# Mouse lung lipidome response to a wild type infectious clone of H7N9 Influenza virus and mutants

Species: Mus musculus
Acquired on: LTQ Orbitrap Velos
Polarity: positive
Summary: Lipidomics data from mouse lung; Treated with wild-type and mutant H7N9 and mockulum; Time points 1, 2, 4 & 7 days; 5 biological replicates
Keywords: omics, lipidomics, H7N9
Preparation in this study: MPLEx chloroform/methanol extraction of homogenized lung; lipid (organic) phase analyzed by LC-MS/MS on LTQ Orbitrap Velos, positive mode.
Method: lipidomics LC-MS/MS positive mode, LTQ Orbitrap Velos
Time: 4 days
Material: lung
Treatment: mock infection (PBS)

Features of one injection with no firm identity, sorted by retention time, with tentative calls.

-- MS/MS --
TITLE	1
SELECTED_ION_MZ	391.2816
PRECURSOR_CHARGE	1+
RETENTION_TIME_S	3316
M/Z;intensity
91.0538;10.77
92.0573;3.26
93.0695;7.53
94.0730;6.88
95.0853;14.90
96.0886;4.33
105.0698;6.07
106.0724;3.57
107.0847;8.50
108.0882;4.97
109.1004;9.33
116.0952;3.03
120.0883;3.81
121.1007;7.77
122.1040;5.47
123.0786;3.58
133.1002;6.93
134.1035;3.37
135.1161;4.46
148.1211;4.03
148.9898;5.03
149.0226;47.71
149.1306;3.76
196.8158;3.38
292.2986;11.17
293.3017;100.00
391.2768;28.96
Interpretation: Best ion formula, uncertain: C24H39O4+. The call may need more than this one scan.

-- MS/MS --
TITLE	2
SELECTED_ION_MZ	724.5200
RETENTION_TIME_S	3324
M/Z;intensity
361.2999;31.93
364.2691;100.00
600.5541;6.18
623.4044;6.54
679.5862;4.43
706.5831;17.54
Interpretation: Best ion formula, uncertain: C41H75NO7P+.

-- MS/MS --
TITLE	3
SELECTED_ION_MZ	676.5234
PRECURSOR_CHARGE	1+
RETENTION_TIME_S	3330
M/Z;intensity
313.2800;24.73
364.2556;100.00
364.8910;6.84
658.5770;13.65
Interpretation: Best ion formula, uncertain: C37H75NO7P+. A better scan would help confirm this.

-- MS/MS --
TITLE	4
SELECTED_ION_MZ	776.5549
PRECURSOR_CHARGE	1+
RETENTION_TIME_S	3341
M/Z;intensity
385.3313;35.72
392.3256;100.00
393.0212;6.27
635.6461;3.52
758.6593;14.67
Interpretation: The ion is C45H79NO7P+. Likely class: Glycerophospholipids. A better scan would help confirm this.
Peaks: 385.3313 = C23H45O4+ | 392.3256 = C21H47NO3P+

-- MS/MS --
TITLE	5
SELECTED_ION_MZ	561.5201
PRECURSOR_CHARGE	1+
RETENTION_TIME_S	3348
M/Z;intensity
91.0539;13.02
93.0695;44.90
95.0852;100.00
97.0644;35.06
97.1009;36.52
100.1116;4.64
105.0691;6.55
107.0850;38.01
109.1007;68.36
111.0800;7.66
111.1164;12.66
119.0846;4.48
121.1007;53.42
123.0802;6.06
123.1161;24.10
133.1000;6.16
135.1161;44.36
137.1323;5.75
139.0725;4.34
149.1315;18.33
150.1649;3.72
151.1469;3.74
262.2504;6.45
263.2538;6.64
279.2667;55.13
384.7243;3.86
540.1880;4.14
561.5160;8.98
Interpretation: C37H69O3+; most likely C37H68O3 as [M+H]+. No structure assigned.
Peaks: 91.0539 = C7H7+ | 93.0695 = C7H9+ | 95.0852 = C7H11+ | 97.0644 = C6H9O+ | 97.1009 = C7H13+ | 105.0691 = C8H9+ | 107.0850 = C8H11+ | 109.1007 = C8H13+ | 111.0800 = C7H11O+ | 111.1164 = C8H15+ | 119.0846 = C9H11+ | 121.1007 = C9H13+ | 123.0802 = C8H11O+ | 123.1161 = C9H15+ | 133.1000 = C10H13+ | 135.1161 = C10H15+ | 137.1323 = C10H17+ | 149.1315 = C11H17+ | 279.2667 = C19H35O+ | 561.5160 = precursor

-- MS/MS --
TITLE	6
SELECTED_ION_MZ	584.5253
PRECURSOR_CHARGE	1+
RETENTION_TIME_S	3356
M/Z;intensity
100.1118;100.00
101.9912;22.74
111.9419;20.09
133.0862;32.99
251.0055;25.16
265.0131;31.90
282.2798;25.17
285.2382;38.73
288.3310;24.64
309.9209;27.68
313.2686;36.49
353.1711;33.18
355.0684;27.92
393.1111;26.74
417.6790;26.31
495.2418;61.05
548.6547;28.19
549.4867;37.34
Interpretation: Fragments with one fitting formula: 133.0862 C6H13O3+, 100.1118 C6H14N+. Commonly read as 133.0862 (polyethylene glycol unit), though other structures fit.

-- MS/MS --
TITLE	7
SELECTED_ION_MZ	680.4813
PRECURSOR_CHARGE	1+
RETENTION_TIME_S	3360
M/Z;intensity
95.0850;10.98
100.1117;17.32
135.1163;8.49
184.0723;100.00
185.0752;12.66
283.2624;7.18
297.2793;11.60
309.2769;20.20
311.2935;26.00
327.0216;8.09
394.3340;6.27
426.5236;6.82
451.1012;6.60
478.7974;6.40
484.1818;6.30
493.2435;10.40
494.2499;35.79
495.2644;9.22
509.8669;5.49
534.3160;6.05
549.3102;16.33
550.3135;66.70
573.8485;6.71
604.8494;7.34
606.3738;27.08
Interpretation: C35H71NO9P+; most likely C35H70NO9P as [M+H]+. No structure assigned.

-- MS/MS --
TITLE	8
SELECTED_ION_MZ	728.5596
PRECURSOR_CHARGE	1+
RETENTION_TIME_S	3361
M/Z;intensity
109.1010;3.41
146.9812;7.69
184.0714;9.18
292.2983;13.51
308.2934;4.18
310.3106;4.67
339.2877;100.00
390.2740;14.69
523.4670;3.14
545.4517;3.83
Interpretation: Best ion formula, uncertain: C41H79NO7P+.
Peaks: 292.2983 = C20H38N+ | 308.2934 = C20H38NO+ | 310.3106 = C20H40NO+ | 339.2877 = C21H39O3+ | 390.2740 = C20H41NO4P+

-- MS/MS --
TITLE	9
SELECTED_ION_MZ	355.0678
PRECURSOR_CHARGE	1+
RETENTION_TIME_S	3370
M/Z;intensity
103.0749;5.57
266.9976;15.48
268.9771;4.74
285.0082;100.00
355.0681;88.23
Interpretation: Likely siloxane background ion.

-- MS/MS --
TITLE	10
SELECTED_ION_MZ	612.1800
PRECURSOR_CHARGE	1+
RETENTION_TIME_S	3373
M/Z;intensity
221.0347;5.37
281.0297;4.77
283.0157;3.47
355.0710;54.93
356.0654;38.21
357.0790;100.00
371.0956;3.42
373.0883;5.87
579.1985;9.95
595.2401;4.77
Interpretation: Likely siloxane background ion. A better scan would help confirm this.

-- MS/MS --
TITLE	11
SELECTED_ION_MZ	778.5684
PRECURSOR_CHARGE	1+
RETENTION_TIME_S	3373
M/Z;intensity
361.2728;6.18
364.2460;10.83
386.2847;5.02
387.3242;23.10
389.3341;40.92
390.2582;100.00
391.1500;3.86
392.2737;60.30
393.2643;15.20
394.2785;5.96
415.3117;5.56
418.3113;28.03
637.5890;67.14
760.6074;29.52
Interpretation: Best ion formula, uncertain: C45H81NO7P+. A better scan would help confirm this.

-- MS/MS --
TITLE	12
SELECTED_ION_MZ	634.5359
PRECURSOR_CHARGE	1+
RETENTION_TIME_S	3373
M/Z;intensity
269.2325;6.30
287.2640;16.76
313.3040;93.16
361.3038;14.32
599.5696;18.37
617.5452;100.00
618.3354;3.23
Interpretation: Best ion formula, uncertain: C39H72NO5+. Much of the strong signal is not assigned to this ion.

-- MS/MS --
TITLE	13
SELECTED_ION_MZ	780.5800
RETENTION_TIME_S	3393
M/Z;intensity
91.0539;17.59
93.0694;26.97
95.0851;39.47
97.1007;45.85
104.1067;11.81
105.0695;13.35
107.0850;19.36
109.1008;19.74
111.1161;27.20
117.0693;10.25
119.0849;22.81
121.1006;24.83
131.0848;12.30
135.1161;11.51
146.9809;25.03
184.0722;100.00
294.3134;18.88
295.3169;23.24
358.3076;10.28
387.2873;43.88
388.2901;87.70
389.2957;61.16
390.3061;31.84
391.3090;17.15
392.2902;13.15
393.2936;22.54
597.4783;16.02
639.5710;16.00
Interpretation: Fragments with one fitting formula: 135.1161 C10H15+, 131.0848 C10H11+, 121.1006 C9H13+, 119.0849 C9H11+, 117.0693 C9H9+, 111.1161 C8H15+, 109.1008 C8H13+, 107.0850 C8H11+, 105.0695 C8H9+, 104.1067 C5H14NO+, 97.1007 C7H13+, 95.0851 C7H11+, 93.0694 C7H9+, 91.0539 C7H7+. Commonly read as 91.0539 (benzyl or tropylium), though other structures fit.

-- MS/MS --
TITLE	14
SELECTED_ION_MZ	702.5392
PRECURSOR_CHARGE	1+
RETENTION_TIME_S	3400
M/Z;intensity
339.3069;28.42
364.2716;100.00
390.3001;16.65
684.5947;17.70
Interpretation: Best ion formula, uncertain: C39H77NO7P+. Likely class: Glycerophospholipids. A better scan would help confirm this.

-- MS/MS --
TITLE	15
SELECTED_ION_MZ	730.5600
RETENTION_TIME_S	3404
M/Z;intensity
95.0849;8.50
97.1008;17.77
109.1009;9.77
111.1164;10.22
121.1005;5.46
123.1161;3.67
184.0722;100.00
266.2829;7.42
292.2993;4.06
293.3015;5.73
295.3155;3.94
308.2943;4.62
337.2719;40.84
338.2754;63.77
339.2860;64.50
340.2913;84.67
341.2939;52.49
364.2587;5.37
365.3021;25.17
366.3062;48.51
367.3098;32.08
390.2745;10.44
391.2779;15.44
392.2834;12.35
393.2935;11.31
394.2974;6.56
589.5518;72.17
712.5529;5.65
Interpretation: Fragments with one fitting formula: 121.1005 C9H13+, 111.1164 C8H15+, 109.1009 C8H13+, 97.1008 C7H13+, 95.0849 C7H11+.

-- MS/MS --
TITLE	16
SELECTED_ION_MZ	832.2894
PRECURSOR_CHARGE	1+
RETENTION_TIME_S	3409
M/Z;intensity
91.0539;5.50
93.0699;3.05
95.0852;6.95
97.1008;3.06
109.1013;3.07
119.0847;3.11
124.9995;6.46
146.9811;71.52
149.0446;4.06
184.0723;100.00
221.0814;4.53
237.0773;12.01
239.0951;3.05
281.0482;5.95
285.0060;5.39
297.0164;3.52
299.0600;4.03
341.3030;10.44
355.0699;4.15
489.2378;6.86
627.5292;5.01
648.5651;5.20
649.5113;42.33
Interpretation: Fragments with one fitting formula: 95.0852 C7H11+, 91.0539 C7H7+.

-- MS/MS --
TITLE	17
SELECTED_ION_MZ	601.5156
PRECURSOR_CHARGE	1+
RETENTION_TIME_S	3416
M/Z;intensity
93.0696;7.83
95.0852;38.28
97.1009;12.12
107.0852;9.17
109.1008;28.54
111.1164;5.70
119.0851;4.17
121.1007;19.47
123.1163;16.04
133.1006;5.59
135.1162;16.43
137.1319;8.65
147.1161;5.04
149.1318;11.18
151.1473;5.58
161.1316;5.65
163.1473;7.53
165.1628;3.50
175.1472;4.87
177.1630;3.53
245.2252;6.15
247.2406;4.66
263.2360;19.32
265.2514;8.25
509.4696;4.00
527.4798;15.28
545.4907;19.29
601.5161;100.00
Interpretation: Best ion formula, uncertain: C39H69O4+.
Peaks: 93.0696 = C7H9+ | 95.0852 = C7H11+ | 97.1009 = C7H13+ | 107.0852 = C8H11+ | 109.1008 = C8H13+ | 111.1164 = C8H15+ | 119.0851 = C9H11+ | 121.1007 = C9H13+ | 123.1163 = C9H15+ | 133.1006 = C10H13+ | 135.1162 = C10H15+ | 137.1319 = C10H17+ | 147.1161 = C11H15+ | 149.1318 = C11H17+ | 151.1473 = C11H19+ | 161.1316 = C12H17+ | 163.1473 = C12H19+ | 165.1628 = C12H21+ | 175.1472 = C13H19+ | 177.1630 = C13H21+ | 245.2252 = C18H29+ | 247.2406 = C18H31+ | 263.2360 = C18H31O+ | 265.2514 = C18H33O+ | 509.4696 = C36H61O+ (C3H8O3 lost) | 527.4798 = C36H63O2+ (C3H6O2 lost) | 545.4907 = C36H65O3+ (C3H4O lost) | 601.5161 = precursor

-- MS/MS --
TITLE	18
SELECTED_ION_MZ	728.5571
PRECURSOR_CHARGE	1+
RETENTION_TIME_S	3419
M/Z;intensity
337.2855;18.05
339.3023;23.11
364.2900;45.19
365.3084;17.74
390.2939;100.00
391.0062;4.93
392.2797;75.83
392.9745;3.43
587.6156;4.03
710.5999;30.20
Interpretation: Best ion formula, uncertain: C41H79NO7P+. A better scan would help confirm this.

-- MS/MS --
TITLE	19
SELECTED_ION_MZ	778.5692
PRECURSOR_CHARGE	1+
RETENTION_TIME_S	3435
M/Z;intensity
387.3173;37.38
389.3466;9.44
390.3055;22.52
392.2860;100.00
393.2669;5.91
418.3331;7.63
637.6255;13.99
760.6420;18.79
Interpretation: The ion is C45H81NO7P+. A better scan would help confirm this.
